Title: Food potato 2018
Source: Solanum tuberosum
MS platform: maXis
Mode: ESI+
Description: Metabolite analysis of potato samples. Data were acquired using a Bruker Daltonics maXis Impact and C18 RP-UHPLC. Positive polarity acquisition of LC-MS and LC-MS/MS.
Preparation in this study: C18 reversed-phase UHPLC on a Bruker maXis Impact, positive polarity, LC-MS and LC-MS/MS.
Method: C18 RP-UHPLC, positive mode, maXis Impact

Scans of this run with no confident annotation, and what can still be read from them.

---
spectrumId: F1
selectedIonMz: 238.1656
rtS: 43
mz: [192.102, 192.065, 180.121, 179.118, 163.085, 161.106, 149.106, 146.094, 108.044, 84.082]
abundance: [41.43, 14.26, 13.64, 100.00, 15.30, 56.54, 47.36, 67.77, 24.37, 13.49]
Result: Likely Argvalin, CC(C)c1ncc(CCCN=C(N)N)[nH]c1=O (C11H19N5O, [M+H]+).
Annotated peaks: m/z 84.082 C5H10N+ (C6H10N4O lost); m/z 108.044 C6H6NO+ (C5H14N4 lost); m/z 149.106 C9H13N2+ (C2H7N3O lost); m/z 161.106 C10H13N2+ (CH7N3O lost); m/z 163.085 C7H9N5+•; m/z 179.118 C10H15N2O+ (CH5N3 lost)
Ranked candidates for C11H19N5O [M+H]+: 0.72 Argvalin, CC(C)c1ncc(CCCN=C(N)N)[nH]c1=O; 0.28 none of these

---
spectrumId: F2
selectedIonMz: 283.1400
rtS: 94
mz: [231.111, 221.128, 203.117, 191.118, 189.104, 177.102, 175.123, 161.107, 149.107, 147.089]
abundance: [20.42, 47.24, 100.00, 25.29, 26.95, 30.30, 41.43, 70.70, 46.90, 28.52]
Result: Fragments with one fitting formula: 161.107 C10H13N2+. Ranked ion formulas (unconfirmed): C12H19N4O4+ (score 0.15, explains 77%).

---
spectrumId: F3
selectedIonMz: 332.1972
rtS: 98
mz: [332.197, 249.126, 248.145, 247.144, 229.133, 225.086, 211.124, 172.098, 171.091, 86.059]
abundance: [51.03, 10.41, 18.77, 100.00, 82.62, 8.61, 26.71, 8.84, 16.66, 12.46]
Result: Best ion formula, uncertain: C18H26N3O3+.
Annotated peaks: m/z 86.059 C4H8NO+; m/z 171.091 C11H11N2+ (C7H15NO3 lost); m/z 211.124 C14H15N2+ (C4H11NO3 lost); m/z 229.133 C14H17N2O+ (C4H9NO2 lost); m/z 247.144 C14H19N2O2+ (C4H7NO lost); m/z 332.197 precursor
Ranked candidates for C18H25N3O3 [M+H]+: 0.39 CC(C)NC(=O)OC1C(=O)N(Cc2ccccc2)C2CN(C)CC12; 0.12 CC(C)NC(=O)N1CCC2(CC1)CC(=O)N(Cc1ccccc1)O2; 0.49 none of these

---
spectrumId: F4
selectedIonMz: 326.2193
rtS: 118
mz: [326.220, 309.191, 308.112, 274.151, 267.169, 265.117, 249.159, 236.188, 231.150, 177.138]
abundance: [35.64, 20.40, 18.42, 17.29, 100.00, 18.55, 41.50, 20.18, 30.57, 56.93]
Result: Losses from the precursor: NH3 to 309.191. Ranked ion formulas (unconfirmed): C18H29N3NaO+ (score 0.09, explains 66%).

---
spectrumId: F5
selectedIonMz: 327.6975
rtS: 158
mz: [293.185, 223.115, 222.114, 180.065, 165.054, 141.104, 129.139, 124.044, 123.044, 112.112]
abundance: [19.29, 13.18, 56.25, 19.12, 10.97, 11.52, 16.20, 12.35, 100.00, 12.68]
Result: Fragments with one fitting formula: 112.112 C7H14N+.

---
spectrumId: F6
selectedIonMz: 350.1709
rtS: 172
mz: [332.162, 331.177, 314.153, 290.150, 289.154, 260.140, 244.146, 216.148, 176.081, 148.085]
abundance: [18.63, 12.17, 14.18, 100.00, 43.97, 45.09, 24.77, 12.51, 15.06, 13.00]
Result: Likely formula C17H23N3O5 ([M+H]+, ion C17H24N3O5+).
Annotated peaks: m/z 148.085 C8H10N3+; m/z 176.081 C9H10N3O+ (C8H14O4 lost); m/z 216.148 C13H18N3+ (C4H6O5 lost); m/z 244.146 C16H20O2+•; m/z 289.154 C16H21N2O3+ (CH3NO2 lost); m/z 290.150 C15H20N3O3+ (C2H4O2 lost)

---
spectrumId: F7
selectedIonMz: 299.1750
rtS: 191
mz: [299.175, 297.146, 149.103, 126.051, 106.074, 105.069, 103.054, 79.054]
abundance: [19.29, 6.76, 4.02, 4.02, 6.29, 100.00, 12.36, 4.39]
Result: Best ion formula, uncertain: C18H23N2O2+.
Annotated peaks: m/z 79.054 C6H7+; m/z 103.054 C8H7+ (C10H16N2O2 lost); m/z 105.069 C8H9+ (C10H14N2O2 lost); m/z 299.175 precursor

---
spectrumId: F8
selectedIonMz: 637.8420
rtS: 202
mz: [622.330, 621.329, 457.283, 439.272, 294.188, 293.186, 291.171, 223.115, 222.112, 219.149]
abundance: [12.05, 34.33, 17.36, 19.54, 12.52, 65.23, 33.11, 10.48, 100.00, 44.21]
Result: Not annotated.
